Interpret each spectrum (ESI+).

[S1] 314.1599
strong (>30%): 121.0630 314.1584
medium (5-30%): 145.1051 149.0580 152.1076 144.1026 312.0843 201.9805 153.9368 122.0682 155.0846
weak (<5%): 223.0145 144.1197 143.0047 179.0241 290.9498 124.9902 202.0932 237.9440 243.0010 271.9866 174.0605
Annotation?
Best ion formula, uncertain: C15H24NO6+. A better scan would help confirm this. Some main peaks are unassigned, so the spectrum may be mixed. RT 20 s.

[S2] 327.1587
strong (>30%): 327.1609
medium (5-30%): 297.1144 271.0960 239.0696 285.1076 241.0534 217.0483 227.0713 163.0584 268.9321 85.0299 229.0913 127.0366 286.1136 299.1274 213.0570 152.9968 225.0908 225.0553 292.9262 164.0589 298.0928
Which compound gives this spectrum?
Composition C20H23O4+; not identified further. RT 22 s.

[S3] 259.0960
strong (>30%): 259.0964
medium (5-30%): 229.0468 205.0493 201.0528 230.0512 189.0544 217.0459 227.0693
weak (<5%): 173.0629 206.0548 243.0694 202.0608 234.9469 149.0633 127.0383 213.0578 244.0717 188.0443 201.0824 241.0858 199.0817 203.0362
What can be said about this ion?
Composition C15H15O4+; not identified further. A better scan would help confirm this. RT 22 s.

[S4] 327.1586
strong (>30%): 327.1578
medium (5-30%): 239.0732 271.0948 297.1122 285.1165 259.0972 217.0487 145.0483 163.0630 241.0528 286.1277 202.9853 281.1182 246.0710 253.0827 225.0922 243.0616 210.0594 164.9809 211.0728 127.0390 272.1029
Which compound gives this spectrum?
Ion C20H23O4+, likely [M+H]+ of C20H22O4; structure open. RT 23 s.

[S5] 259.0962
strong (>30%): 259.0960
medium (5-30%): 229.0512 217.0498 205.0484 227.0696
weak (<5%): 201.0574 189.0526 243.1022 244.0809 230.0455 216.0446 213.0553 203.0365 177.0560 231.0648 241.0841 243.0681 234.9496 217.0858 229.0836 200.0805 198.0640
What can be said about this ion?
Ion C15H15O4+, likely [M+H]+ of C15H14O4; structure open. (p = 0.84). RT 23 s.
Peak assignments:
  259.0960: C15H15O4+ precursor
  241.0841: C15H13O3+ (H2O lost)
  231.0648: C13H11O4+ (C2H4 lost)
  229.0836: C14H13O3+ (CH2O lost)
  229.0512: C13H9O4+ (C2H6 lost)
  227.0696: C14H11O3+ (CH4O lost)
  217.0858: C13H13O3+ (C2H2O lost)
  217.0498: C12H9O4+ (C3H6 lost)
  213.0553: C13H9O3+ (C2H6O lost)
  205.0484: C11H9O4+ (C4H6 lost)
Possible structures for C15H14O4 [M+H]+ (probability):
  Xanthoxyletin, COc1c2c(cc3oc(=O)ccc13)OC(C)(C)C=C2 (0.24)
  5-Methoxyseselin, COc1cc2c(c3oc(=O)ccc13)C=CC(C)(C)O2 (0.07)
  other (0.69)

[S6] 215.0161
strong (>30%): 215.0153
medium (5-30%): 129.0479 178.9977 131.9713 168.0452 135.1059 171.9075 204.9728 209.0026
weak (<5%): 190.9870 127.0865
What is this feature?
Composition C6H8NaO7+; not identified further. Another ion of the same compound would help confirm this. RT 23 s.

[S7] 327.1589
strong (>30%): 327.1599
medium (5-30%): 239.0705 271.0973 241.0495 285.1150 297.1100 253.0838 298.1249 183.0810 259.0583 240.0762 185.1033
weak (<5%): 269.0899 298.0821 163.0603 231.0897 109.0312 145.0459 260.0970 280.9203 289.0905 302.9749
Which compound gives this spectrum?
Composition C20H23O4+; not identified further. RT 24 s.

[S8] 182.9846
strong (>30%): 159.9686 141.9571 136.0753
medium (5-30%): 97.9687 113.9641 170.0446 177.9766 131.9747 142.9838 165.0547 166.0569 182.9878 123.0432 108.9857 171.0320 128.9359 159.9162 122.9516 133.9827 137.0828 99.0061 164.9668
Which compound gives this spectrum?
Likely inorganic or metal-containing ion. (p = 0.80). RT 25 s.

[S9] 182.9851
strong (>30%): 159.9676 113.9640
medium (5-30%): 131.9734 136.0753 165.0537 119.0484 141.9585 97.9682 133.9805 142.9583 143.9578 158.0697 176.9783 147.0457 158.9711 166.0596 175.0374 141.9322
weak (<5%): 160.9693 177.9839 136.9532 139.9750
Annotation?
Likely inorganic or metal-containing ion. A better scan would help confirm this. (p = 0.78). RT 26 s.

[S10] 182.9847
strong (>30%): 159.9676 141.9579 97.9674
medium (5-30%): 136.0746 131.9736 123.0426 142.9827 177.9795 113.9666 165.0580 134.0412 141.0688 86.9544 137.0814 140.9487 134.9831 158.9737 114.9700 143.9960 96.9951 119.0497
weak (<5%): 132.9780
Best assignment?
Likely inorganic or metal-containing ion. (p = 0.80). RT 27 s.

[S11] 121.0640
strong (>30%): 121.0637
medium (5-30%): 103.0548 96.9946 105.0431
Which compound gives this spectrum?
Composition C8H9O+; not identified further. A better scan would help confirm this. RT 27 s.

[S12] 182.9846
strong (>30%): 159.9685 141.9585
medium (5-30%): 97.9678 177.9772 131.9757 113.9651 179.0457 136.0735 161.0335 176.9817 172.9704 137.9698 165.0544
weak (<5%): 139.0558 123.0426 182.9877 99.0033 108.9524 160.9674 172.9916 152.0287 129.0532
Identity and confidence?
Likely inorganic or metal-containing ion. (p = 0.80). RT 28 s.

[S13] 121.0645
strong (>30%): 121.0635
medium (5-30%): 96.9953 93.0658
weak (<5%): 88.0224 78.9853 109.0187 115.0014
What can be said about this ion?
Composition C8H9O+; not identified further. A better scan would help confirm this. RT 28 s.

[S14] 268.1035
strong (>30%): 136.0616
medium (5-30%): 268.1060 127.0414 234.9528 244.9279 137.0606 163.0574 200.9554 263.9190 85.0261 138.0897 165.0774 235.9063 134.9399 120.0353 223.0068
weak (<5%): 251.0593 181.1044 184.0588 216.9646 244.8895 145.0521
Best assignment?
Best ion formula, uncertain: C10H14N5O4+. Class: Purine nucleosides. (p = 0.66). RT 29 s.
Peak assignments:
  268.1060: C10H14N5O4+ precursor
  165.0774: C7H9N4O+ (C3H5NO3 lost)
  136.0616: C5H6N5+ (C5H8O4 lost)
Possible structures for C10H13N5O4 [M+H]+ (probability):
  Adenosine, Nc1ncnc2c1ncn2C1OC(CO)C(O)C1O (0.19)
  other (0.81)

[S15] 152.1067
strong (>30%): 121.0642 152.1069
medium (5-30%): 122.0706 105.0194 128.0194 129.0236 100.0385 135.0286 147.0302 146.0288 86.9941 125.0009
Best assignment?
Composition C9H14NO+; not identified further. A better scan would help confirm this. (p = 0.97). RT 29 s.
Peak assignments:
  152.1069: C9H14NO+ precursor
  121.0642: C8H9O+ (CH5N lost)

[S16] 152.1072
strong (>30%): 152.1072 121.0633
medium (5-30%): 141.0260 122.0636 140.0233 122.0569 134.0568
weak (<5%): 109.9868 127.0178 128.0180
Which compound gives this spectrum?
Composition C9H14NO+; not identified further. A better scan would help confirm this. (p = 0.98). RT 30 s.
Peak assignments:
  152.1072: C9H14NO+ precursor
  121.0633: C8H9O+ (CH5N lost)

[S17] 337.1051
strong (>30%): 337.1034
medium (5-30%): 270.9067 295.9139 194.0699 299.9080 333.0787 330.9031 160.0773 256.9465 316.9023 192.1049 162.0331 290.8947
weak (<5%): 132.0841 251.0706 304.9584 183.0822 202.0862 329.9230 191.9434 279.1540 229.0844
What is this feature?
Best ion formula, uncertain: C18H18NaO5+. Another ion of the same compound would help confirm this. RT 30 s.

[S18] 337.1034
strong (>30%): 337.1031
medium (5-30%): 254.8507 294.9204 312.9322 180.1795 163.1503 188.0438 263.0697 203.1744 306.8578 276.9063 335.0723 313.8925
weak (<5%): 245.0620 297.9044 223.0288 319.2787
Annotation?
Best ion formula, uncertain: C18H18NaO5+. Another ion of the same compound would help confirm this. RT 32 s.

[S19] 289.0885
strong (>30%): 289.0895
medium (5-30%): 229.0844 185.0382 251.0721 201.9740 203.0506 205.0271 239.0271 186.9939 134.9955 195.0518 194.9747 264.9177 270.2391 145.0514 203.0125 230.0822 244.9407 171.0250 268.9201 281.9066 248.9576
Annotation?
Composition C10H18NaO8+; not identified further. A better scan would help confirm this. RT 33 s.

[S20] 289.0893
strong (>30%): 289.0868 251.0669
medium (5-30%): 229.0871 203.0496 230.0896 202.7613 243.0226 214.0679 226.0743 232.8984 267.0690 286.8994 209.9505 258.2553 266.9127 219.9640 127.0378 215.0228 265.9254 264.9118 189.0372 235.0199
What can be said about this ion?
Composition C10H18NaO8+; not identified further. A better scan would help confirm this. Some main peaks are unassigned, so the spectrum may be mixed. RT 34 s.

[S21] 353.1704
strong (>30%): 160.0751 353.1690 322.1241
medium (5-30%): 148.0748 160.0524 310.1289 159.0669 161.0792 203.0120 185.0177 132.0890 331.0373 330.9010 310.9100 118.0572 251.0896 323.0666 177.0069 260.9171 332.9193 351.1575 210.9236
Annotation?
Tentatively CNCCc1c[nH]c2ccc(OC3OC(CO)C(O)C(O)C3O)cc12 or a related isomer (C17H24N2O6, [M+H]+). A better scan would help confirm this. (p = 0.58). RT 35 s.
Peak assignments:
  353.1690: C17H25N2O6+ precursor
  310.1289: C15H20NO6+ (C2H5N lost)
  251.0896: C13H15O5+ (C4H10N2O lost)
  185.0177: C6H5N2O5+ (C11H20O lost)
  160.0751: C10H10NO+ (C7H15NO5 lost)
  148.0748: C9H10NO+
Possible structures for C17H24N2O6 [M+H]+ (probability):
  CNCCc1c[nH]c2ccc(OC3OC(CO)C(O)C(O)C3O)cc12 (0.58)
  CNCCc1c[nH]c2cc(OC3OC(CO)C(O)C(O)C3O)ccc12 (in silico) (0.03)
  other (0.39)

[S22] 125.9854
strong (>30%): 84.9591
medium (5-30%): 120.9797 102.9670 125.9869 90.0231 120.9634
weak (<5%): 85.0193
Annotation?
Reads as calcium adduct ion (CaC3H4NO2+). (p = 0.89). RT 35 s.

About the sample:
Species: Citrus sinensis
Instrument: maXis 4G
Preparation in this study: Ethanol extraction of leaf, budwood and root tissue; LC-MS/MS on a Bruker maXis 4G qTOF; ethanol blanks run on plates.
Material: Budwood
Disease rating: 3.5
Genotype: rootstock Swingle
Strain: Valencia scion
Extract: ethanol
Setting: orchard grove
Data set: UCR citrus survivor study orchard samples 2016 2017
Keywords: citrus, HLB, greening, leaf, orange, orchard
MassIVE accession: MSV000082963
